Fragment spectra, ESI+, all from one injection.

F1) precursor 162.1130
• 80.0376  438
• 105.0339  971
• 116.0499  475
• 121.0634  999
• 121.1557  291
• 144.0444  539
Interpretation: Tentative composition C7H16NO3+. This scan alone may not settle the call. tR 10.0 min.

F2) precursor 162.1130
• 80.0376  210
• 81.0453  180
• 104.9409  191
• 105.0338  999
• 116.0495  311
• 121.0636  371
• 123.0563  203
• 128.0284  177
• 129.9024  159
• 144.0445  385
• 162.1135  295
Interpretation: Tentative composition C7H16NO3+. This scan alone may not settle the call. tR 10.0 min.

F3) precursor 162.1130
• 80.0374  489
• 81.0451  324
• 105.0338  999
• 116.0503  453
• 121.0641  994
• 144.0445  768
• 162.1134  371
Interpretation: Tentative composition C7H16NO3+. This scan alone may not settle the call. tR 9.9 min.

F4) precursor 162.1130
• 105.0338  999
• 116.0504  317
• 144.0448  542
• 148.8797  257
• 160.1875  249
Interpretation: Tentative composition C7H16NO3+. tR 9.9 min.

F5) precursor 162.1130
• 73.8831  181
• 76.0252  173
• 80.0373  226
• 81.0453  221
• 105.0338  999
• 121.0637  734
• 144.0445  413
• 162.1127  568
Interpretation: Tentative composition C7H16NO3+. This scan alone may not settle the call. tR 10.0 min.

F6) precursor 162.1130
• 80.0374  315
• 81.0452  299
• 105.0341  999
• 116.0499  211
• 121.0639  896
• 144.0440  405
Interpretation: Tentative composition C7H16NO3+. This scan alone may not settle the call. tR 10.0 min.

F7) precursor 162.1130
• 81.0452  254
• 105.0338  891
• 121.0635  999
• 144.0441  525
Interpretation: Tentative composition C7H16NO3+. This scan alone may not settle the call. tR 10.1 min.

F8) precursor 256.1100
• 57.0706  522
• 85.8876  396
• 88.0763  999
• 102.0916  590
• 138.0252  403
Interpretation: Likely formula C13H18ClNO2 ([M+H]+, ion C13H19ClNO2+). This scan alone may not settle the call. (p = 0.72). tR 7.9 min.
Fragment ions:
- 57.0706 = C4H9+ (C9H10ClNO2 lost)
- 88.0763 = C4H10NO+ (C9H9ClO lost)
- 102.0916 = C5H12NO+ (C8H7ClO lost)

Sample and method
MS platform: Q Exactive Plus
Sample: treatment: carnitine spot, 10 uM; method: positive mode, Q Exactive Plus; dose: 1 uM; material: carnitine standard; run type: standard; extract: 50% ethanol
Title: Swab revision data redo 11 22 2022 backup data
